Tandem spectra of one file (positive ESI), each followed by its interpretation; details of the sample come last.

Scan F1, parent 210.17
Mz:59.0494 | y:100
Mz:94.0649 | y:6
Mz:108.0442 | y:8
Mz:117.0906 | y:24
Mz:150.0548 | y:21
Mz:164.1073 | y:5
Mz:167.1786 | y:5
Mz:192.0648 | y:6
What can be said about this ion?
No formula scored well. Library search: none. Retention 531 s.

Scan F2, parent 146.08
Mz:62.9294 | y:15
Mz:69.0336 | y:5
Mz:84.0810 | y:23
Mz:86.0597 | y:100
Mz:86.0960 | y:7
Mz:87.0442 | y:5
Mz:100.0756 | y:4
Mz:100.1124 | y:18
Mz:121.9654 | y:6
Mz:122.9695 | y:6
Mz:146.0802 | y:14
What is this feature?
By mass alone: 86.0960 C5H12N+, 86.0597 C4H8NO+, 84.0810 C5H10N+. Commonly read as 84.0810 (lysine or pipecolate immonium), though other structures fit. No formula scored well. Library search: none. Retention 531 s.

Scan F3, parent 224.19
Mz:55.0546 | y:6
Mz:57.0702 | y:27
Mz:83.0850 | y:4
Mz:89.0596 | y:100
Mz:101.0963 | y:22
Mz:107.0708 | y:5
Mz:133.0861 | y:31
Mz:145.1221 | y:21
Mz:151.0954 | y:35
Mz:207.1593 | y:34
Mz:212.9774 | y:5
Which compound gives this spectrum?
No formula scored well. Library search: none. Retention 532 s.

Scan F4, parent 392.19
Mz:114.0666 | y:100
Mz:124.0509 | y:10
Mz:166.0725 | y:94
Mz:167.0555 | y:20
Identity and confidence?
By mass alone: 166.0725 C6H8N5O+, 124.0509 C5H6N3O+, 114.0666 C4H8N3O+. No formula scored well. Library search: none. Retention 532 s.

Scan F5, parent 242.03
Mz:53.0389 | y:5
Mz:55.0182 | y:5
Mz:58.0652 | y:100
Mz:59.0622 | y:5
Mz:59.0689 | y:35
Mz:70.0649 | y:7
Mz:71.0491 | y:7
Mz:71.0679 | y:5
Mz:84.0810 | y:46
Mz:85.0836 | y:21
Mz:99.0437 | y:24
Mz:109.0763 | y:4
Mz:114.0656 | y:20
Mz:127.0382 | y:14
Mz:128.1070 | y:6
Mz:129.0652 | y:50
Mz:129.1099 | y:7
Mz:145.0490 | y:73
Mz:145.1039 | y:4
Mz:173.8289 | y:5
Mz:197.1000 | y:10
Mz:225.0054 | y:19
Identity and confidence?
By mass alone: 99.0437 C5H7O2+. No formula scored well. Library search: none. Retention 533 s.

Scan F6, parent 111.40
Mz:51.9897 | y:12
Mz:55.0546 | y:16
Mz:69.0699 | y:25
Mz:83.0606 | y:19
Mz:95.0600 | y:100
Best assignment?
No formula scored well. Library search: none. Retention 534 s.

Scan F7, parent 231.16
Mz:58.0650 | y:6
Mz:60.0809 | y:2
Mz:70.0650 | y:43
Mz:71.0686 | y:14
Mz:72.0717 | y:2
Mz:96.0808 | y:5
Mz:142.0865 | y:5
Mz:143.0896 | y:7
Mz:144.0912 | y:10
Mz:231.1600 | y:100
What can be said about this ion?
By mass alone: 96.0808 C6H10N+, 70.0650 C4H8N+, 58.0650 C3H8N+. Commonly read as 70.0650 (proline immonium), though other structures fit. No formula scored well. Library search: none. Retention 534 s.

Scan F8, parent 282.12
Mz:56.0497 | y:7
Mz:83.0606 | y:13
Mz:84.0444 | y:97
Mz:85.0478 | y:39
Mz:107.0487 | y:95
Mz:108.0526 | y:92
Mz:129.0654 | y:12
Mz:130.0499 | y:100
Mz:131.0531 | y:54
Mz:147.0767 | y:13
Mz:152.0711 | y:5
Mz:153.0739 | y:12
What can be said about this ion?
By mass alone: 147.0767 C5H11N2O3+, 130.0499 C5H8NO3+, 129.0654 C5H9N2O2+, 107.0487 C7H7O+, 84.0444 C4H6NO+, 83.0606 C4H7N2+, 56.0497 C3H6N+. Commonly read as 84.0444 (glutamate or glutamine fragment), though other structures fit. No formula scored well. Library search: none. Retention 534 s.

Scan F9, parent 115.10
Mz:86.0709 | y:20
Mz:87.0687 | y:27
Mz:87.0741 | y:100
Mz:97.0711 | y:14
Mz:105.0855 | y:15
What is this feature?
No formula scored well. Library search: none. Retention 534 s.

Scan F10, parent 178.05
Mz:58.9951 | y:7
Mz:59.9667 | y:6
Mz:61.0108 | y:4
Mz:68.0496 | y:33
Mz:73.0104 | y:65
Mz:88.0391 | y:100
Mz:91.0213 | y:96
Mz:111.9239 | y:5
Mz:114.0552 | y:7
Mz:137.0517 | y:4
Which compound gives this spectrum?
By mass alone: 114.0552 C5H8NO2+, 68.0496 C4H6N+. No formula scored well. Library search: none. Retention 536 s.

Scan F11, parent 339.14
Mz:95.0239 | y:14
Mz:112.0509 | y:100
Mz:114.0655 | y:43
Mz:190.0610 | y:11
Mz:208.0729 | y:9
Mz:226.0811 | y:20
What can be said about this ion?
By mass alone: 112.0509 C4H6N3O+, 95.0239 C4H3N2O+. No formula scored well. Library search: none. Retention 537 s.

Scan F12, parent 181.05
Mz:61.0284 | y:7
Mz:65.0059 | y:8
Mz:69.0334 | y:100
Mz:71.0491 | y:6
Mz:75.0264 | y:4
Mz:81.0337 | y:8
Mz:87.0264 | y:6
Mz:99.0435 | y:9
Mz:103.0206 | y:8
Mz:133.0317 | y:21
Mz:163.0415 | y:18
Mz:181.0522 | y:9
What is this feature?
By mass alone: 81.0337 C5H5O+, 71.0491 C4H7O+, 69.0334 C4H5O+, 61.0284 C2H5O2+. No formula scored well. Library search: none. Retention 538 s.

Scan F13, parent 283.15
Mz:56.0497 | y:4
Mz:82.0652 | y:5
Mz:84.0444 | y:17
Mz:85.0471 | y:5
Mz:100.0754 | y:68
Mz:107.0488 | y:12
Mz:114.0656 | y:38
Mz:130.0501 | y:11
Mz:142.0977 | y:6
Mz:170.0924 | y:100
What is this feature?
By mass alone: 170.0924 C7H12N3O2+, 142.0977 C6H12N3O+, 100.0754 C5H10NO+. No formula scored well. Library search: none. Retention 539 s.

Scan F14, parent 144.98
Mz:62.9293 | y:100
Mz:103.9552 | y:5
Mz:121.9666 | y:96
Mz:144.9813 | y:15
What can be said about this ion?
Likely inorganic or metal-containing ion. Confidence 0.80. Retention 540 s.

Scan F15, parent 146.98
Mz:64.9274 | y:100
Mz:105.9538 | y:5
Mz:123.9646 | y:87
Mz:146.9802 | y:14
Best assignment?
Likely inorganic or metal-containing ion. Confidence 0.80. Retention 540 s.

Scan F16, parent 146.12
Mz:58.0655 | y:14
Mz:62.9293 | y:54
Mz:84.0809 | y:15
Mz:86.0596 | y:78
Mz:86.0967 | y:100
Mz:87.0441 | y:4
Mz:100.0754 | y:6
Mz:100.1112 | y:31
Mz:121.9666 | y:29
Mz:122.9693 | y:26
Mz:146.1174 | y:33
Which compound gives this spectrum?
No formula scored well. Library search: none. Retention 541 s.

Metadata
Source: Homo sapiens
Instrument: Q Exactive
Study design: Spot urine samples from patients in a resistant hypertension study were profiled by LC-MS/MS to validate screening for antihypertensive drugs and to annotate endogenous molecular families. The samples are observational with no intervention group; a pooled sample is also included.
This injection: smoking: NonSmoker; method: pHILIC, Q Exactive, positive mode MS/MS; extract: chloroform/methanol/water (1:3:1); material: urine; clinical group: resistant hypertension patients
Project: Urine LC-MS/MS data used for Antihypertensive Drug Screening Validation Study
